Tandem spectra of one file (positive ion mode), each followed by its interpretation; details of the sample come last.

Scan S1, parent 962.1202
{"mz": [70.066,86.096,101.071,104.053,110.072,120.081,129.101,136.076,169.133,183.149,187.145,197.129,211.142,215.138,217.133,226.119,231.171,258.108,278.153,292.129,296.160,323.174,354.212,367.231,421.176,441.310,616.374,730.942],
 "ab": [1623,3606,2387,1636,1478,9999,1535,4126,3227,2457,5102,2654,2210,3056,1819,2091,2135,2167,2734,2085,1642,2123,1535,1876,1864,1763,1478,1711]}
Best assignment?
Fragments with one fitting formula: 136.076 C8H10NO+, 120.081 C8H10N+, 110.072 C5H8N3+. No confident formula. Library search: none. Retention 324 s.

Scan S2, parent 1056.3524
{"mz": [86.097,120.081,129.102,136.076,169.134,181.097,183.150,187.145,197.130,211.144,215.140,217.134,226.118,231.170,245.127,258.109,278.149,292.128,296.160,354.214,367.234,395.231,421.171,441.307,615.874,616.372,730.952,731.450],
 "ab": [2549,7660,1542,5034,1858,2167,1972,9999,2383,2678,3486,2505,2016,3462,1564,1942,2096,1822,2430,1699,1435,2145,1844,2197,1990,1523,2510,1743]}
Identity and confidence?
Fragments with one fitting formula: 169.134 C9H17N2O+, 129.102 C6H13N2O+, 120.081 C8H10N+, 86.097 C5H12N+. No confident formula. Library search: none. Retention 323 s.

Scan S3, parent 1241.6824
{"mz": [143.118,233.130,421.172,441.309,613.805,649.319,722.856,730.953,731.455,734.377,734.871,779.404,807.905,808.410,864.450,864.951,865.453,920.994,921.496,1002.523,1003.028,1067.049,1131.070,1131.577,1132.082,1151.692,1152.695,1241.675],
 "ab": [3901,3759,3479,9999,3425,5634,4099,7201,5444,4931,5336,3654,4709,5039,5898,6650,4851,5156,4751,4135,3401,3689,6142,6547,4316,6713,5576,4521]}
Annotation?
Fragments with one fitting formula: 143.118 C7H15N2O+. No confident formula. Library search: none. Retention 321 s.

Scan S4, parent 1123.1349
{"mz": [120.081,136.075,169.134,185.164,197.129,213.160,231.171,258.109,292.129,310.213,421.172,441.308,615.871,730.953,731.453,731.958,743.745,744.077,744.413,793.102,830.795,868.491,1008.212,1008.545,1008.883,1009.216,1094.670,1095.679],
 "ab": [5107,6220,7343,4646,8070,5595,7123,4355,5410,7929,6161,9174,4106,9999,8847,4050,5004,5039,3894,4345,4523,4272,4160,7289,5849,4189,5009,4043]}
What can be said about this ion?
Fragments with one fitting formula: 169.134 C9H17N2O+, 136.075 C8H10NO+, 120.081 C8H10N+. No confident formula. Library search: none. Retention 315 s.

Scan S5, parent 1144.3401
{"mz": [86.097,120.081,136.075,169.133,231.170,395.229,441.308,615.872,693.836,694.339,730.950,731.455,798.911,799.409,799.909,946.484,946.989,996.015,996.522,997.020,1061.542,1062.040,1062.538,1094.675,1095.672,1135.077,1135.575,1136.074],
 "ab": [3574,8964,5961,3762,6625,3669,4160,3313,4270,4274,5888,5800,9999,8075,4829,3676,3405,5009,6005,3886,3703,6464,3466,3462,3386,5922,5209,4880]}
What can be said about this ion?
Fragments with one fitting formula: 169.133 C9H17N2O+, 120.081 C8H10N+, 86.097 C5H12N+. No confident formula. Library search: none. Retention 320 s.

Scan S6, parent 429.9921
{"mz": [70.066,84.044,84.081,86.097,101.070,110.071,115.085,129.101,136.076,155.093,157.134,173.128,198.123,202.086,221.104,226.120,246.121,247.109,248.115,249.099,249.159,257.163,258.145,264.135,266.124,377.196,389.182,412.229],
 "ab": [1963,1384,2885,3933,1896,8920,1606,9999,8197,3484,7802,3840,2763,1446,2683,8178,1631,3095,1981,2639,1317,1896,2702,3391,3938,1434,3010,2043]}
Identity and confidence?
Fragments with one fitting formula: 173.128 C8H17N2O2+, 157.134 C8H17N2O+, 155.093 C6H11N4O+, 136.076 C8H10NO+, 110.071 C5H8N3+, 84.081 C5H10N+. No confident formula. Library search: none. Retention 223 s.

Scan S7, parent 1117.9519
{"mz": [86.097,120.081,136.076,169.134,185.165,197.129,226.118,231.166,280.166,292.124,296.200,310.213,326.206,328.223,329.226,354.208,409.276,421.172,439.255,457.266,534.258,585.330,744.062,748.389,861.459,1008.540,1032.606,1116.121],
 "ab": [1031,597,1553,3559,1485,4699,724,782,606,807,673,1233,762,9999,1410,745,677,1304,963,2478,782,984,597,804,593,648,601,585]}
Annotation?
Fragments with one fitting formula: 169.134 C9H17N2O+, 136.076 C8H10NO+, 120.081 C8H10N+, 86.097 C5H12N+. No confident formula. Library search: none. Retention 296 s.

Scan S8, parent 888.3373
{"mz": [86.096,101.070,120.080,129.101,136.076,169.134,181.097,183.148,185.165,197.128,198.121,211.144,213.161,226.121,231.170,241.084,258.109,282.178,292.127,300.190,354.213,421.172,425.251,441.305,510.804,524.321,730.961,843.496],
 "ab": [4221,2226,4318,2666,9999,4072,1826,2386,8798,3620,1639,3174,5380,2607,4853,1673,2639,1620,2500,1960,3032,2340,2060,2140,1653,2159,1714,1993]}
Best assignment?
Fragments with one fitting formula: 169.134 C9H17N2O+, 136.076 C8H10NO+, 86.096 C5H12N+. No confident formula. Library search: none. Retention 312 s.

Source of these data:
Source given for the study: food metagenome
Instrument: maXis
This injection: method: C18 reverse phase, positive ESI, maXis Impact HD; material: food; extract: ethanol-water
Title: GFOP - Food - Plate1-26;28
Tags: Food, Global FoodOmics, GFOP, Beverage
